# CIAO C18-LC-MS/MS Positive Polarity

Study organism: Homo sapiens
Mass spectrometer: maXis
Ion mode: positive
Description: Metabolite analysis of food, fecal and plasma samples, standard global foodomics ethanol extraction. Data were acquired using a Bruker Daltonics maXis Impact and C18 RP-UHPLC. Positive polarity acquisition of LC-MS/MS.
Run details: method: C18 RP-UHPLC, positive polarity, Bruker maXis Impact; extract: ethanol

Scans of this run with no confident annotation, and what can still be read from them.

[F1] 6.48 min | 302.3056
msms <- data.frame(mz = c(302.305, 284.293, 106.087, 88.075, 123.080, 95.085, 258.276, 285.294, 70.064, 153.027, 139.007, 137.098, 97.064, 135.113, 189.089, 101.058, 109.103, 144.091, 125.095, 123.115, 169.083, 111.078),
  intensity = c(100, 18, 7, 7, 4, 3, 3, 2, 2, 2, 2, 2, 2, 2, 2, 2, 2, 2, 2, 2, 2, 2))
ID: Ion C18H40NO2+, likely [M+H]+ of C18H39NO2; structure open. (p = 0.81).
Candidates, with the chance of each: 2,2'-(Tetradecylimino)diethanol, CCCCCCCCCCCCCCN(CCO)CCO as [M+H]+, p=0.08 | stearic acid, CCCCCCCCCCCCCCCCCC(=O)O as [M+NH4]+, p=0.05 | none of these, p=0.87
Assigned peaks: m/z 302.305 C18H40NO2+ (precursor) | m/z 284.293 C18H38NO+ (loss of H2O) | m/z 258.276 C16H36NO+ (loss of C2H4O) | m/z 125.095 C8H13O+ (loss of C10H27NO) | m/z 123.115 C9H15+ (loss of C9H25NO2) | m/z 106.087 C4H12NO2+ (loss of C14H28) | m/z 101.058 C5H9O2+ | m/z 97.064 C6H9O+ | m/z 95.085 C7H11+ | m/z 88.075 C4H10NO+ | m/z 70.064 C4H8N+

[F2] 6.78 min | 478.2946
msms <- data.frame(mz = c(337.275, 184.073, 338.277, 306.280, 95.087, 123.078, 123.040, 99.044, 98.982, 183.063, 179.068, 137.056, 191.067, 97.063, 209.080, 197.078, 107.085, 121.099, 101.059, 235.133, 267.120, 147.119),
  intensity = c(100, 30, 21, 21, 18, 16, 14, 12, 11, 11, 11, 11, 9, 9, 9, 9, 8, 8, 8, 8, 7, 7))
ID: Ion formula probably C23H45NO7P+. Class: Glycerophospholipids. (p = 0.76).
Assigned peaks: m/z 337.275 C21H37O3+ (loss of C2H8NO4P) | m/z 306.280 C20H36NO+ (loss of C3H9O6P) | m/z 235.133 C14H19O3+ | m/z 183.063 C9H11O4+ | m/z 179.068 C10H11O3+ | m/z 121.099 C9H13+ | m/z 107.085 C8H11+ | m/z 101.059 C5H9O2+ | m/z 99.044 C5H7O2+ | m/z 97.063 C6H9O+ | m/z 95.087 C7H11+

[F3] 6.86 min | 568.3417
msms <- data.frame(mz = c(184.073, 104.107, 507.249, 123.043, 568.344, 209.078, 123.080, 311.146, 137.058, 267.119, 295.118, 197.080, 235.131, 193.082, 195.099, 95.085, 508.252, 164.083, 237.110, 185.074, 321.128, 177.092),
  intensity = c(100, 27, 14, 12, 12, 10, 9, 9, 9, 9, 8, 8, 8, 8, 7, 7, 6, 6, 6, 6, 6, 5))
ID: Likely the lipid LPC 22:6 (C30H50NO7P, [M+H]+). (p = 0.71).
Assigned peaks: m/z 568.344 C30H51NO7P+ (precursor) | m/z 235.131 C14H19O3+ | m/z 177.092 C11H13O2+ | m/z 104.107 C5H14NO+ | m/z 95.085 C7H11+

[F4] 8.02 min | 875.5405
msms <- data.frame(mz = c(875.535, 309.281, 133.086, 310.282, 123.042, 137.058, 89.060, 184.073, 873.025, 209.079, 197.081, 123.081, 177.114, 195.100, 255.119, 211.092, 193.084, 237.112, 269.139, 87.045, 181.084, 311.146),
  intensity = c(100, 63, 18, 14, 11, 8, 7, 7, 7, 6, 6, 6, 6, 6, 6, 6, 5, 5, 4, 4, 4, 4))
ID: Low-mass fragments fit 89.060 C4H9O2+, 87.045 C4H7O2+. Formula: undetermined. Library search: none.

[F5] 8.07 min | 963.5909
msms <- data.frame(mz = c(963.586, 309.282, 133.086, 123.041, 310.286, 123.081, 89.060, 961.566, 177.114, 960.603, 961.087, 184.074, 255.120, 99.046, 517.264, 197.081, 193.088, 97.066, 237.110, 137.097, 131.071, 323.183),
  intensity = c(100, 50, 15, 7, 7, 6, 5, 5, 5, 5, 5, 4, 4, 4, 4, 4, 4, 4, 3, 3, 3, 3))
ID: Low-mass fragments fit 97.066 C6H9O+, 89.060 C4H9O2+. Formula: undetermined. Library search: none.

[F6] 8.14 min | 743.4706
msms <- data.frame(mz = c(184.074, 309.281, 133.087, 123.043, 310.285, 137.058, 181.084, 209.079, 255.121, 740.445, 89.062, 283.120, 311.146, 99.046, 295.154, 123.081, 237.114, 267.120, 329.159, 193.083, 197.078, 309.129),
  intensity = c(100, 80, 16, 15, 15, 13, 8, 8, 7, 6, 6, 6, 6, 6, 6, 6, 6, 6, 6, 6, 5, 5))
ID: Low-mass fragments fit 99.046 C5H7O2+. Candidate ion formulas, none certain: C43H67O10+ 0.12. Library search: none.

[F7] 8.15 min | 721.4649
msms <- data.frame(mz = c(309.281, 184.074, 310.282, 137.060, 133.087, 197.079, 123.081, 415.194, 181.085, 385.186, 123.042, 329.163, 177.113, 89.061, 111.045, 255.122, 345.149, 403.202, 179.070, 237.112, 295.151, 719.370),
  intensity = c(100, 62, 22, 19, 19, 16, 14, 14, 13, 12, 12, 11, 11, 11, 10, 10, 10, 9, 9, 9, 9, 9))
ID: Low-mass fragments fit 89.061 C4H9O2+. Formula: undetermined. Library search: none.

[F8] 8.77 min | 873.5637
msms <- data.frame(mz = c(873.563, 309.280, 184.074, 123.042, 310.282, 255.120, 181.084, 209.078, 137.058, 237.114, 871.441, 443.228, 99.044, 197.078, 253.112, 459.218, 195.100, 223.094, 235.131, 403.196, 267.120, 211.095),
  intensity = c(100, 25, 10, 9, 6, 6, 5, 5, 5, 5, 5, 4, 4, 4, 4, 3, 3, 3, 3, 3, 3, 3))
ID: Formula: undetermined. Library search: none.

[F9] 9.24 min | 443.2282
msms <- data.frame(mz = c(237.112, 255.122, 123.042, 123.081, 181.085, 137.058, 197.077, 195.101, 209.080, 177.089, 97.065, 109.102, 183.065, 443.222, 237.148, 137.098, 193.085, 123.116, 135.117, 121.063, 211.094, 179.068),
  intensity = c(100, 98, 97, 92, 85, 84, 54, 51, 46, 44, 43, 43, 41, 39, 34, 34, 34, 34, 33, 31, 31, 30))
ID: Ion formula probably C20H36NaO9+. A better scan would help confirm this. (p = 0.70).
Assigned peaks: m/z 443.222 C20H36NaO9+ (precursor) | m/z 183.065 C9H11O4+ | m/z 135.117 C10H15+ | m/z 123.116 C9H15+ | m/z 109.102 C8H13+ | m/z 97.065 C6H9O+

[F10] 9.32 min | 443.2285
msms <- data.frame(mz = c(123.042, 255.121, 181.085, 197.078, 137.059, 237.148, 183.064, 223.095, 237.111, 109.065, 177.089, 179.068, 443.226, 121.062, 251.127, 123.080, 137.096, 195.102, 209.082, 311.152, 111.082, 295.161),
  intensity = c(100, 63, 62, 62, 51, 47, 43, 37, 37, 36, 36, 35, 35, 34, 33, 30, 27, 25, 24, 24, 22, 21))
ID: Ion formula probably C20H36NaO9+. A better scan would help confirm this. (p = 0.69).
Assigned peaks: m/z 443.226 C20H36NaO9+ (precursor) | m/z 251.127 C12H20NaO4+ (loss of C8H16O5) | m/z 137.096 C9H13O+ | m/z 121.062 C6H10NaO+ | m/z 109.065 C7H9O+

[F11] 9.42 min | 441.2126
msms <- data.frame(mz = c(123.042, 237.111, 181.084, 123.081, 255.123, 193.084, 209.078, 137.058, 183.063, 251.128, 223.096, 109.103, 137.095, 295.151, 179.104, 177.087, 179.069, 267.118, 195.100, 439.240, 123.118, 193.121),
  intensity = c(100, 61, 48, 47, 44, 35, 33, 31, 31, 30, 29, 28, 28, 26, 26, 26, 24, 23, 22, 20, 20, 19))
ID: Mass differences fit C6H10O4 to 295.151. Low-mass fragments fit 109.103 C8H13+. Candidate ion formulas, none certain: C22H33O9+ 0.47. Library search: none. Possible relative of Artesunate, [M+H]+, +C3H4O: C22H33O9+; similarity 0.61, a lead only.

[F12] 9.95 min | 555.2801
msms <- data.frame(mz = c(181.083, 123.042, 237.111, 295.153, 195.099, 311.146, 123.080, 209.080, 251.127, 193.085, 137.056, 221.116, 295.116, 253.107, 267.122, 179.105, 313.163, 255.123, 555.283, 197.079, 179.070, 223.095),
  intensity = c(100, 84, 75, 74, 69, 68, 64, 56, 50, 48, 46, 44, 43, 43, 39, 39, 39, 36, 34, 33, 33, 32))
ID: Candidate ion formulas, none certain: C28H43O11+ 0.30; C26H44NaO11+ 0.09. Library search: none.

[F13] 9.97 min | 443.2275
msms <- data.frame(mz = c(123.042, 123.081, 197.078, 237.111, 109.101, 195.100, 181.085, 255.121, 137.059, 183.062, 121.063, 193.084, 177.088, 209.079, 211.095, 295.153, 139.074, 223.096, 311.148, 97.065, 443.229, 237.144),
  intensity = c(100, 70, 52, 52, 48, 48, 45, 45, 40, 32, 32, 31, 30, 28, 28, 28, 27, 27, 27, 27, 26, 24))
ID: Ion C20H36NaO9+, likely [M+Na]+ of C20H36O9; structure open. (p = 0.71).
Assigned peaks: m/z 311.148 C14H24NaO6+ (loss of C6H12O3) | m/z 295.153 C14H24NaO5+ (loss of C6H12O4) | m/z 237.144 C12H22NaO3+ | m/z 183.062 C7H12NaO4+ | m/z 177.088 C9H14NaO2+ | m/z 109.101 C8H13+ | m/z 97.065 C6H9O+

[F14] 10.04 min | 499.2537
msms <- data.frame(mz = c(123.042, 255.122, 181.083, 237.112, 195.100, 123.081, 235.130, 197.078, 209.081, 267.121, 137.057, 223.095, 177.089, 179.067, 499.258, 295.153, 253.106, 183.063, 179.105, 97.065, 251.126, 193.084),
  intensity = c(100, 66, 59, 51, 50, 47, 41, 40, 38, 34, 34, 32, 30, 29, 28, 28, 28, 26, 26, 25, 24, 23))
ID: Candidate ion formulas, none certain: C23H40NaO10+ 0.09. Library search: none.

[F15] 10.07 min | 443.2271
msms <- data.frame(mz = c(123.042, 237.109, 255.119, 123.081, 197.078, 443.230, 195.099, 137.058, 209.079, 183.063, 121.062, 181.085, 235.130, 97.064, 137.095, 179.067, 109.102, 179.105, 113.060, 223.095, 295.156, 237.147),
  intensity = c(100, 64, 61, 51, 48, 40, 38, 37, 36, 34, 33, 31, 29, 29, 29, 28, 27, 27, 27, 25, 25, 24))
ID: Ion formula probably C20H36NaO9+. A better scan would help confirm this. (p = 0.72).
Assigned peaks: m/z 179.067 C8H12NaO3+ | m/z 137.095 C9H13O+ | m/z 121.062 C6H10NaO+ | m/z 113.060 C6H9O2+ | m/z 109.102 C8H13+ | m/z 97.064 C6H9O+

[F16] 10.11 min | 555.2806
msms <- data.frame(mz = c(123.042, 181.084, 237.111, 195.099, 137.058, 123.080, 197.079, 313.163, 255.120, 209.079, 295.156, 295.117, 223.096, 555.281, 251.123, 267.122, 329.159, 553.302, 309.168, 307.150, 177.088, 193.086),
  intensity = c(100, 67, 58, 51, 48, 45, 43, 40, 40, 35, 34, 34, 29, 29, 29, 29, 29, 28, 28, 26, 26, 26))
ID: Candidate ion formulas, none certain: C28H43O11+ 0.29. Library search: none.

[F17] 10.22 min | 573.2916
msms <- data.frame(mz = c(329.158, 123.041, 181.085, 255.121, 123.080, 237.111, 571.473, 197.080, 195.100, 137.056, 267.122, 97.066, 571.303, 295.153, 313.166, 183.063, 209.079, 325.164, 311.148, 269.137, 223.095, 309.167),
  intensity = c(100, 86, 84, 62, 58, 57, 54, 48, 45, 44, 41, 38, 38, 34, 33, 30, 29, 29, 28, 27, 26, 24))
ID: Formula: undetermined. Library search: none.

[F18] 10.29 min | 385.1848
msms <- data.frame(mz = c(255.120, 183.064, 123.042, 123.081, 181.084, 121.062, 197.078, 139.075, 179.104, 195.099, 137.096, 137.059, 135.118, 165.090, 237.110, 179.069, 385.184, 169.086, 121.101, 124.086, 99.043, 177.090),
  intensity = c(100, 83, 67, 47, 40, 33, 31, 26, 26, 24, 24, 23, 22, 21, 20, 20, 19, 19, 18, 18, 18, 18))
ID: Ion formula probably C17H30NaO8+. A better scan would help confirm this. (p = 0.70).
Assigned peaks: m/z 385.184 C17H30NaO8+ (precursor) | m/z 169.086 C9H13O3+ | m/z 165.090 C10H13O2+ | m/z 139.075 C8H11O2+ | m/z 137.096 C9H13O+ | m/z 135.118 C10H15+ | m/z 121.101 C9H13+ | m/z 121.062 C6H10NaO+ | m/z 99.043 C5H7O2+

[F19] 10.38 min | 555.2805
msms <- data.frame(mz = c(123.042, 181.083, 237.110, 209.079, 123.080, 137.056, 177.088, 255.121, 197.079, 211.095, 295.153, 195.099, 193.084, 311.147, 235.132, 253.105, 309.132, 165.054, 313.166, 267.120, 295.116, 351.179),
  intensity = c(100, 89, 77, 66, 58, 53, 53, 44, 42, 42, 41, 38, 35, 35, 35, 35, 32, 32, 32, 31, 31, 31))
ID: Formula: undetermined. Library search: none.

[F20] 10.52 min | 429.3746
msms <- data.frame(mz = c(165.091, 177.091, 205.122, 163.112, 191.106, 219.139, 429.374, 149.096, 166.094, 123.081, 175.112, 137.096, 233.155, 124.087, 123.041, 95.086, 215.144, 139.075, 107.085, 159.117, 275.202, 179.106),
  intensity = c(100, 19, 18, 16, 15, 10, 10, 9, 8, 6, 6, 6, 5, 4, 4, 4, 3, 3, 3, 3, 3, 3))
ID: Ion formula C29H49O2+; adduct and structure open. A better scan would help confirm this. (p = 0.97).
Assigned peaks: m/z 429.374 C29H49O2+ (precursor) | m/z 233.155 C15H21O2+ (loss of C14H28) | m/z 219.139 C14H19O2+ | m/z 205.122 C13H17O2+ | m/z 191.106 C12H15O2+ | m/z 177.091 C11H13O2+ | m/z 175.112 C12H15O+ | m/z 165.091 C10H13O2+ | m/z 163.112 C11H15O+ | m/z 149.096 C10H13O+ | m/z 137.096 C9H13O+

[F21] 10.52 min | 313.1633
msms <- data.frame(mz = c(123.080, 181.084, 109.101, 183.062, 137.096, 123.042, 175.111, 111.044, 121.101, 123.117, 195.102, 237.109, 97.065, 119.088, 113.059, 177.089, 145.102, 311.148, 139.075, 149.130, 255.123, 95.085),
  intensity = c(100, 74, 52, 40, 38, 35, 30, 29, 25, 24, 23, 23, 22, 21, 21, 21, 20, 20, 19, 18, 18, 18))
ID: Ion formula probably C14H26NaO6+. Another ion of the same compound would help confirm this. (p = 0.57).
Assigned peaks: m/z 183.062 C7H12NaO4+ (loss of C7H14O2) | m/z 145.102 C11H13+ (loss of C3H13NaO6) | m/z 139.075 C8H11O2+ (loss of C6H15NaO4) | m/z 137.096 C9H13O+ (loss of C5H13NaO5) | m/z 123.117 C9H15+ (loss of C5H11NaO6) | m/z 121.101 C9H13+ (loss of C5H13NaO6) | m/z 113.059 C6H9O2+ | m/z 111.044 C6H7O2+ | m/z 109.101 C8H13+ | m/z 97.065 C6H9O+ | m/z 95.085 C7H11+

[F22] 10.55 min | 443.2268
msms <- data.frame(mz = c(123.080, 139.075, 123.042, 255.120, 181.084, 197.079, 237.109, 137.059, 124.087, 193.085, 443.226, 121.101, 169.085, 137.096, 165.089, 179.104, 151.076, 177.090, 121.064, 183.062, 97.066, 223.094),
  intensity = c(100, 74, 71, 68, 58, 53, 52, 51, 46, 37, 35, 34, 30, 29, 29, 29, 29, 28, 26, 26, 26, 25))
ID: Ion formula probably C20H36NaO9+. A better scan would help confirm this. (p = 0.72).
Assigned peaks: m/z 443.226 C20H36NaO9+ (precursor) | m/z 169.085 C9H13O3+ | m/z 151.076 C9H11O2+ | m/z 139.075 C8H11O2+ | m/z 137.096 C9H13O+ | m/z 121.101 C9H13+ | m/z 97.066 C6H9O+
